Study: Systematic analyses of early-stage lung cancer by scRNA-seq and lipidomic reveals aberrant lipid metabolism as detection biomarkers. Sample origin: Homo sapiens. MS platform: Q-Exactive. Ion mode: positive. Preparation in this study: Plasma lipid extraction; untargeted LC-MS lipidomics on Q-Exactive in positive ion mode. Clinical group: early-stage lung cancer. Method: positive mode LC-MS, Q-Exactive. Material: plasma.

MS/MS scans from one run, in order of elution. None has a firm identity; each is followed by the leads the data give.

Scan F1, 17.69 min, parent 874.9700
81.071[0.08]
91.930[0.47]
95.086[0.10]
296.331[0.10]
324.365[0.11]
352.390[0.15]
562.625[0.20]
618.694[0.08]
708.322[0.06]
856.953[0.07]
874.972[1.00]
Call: Small ions: 95.086 C7H11+, 81.071 C6H9+.

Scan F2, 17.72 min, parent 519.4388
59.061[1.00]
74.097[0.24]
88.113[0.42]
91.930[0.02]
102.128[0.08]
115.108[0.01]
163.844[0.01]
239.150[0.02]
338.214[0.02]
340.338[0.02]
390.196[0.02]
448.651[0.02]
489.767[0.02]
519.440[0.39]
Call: Ion formula C31H60NaO4+; adduct and structure open. This ion alone may not settle the call. Much of the strong signal is not assigned to this ion.

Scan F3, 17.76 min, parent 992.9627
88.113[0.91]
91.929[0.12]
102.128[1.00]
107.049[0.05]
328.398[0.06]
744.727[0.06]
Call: Small ions: 102.128 C6H16N+, 88.113 C5H14N+.
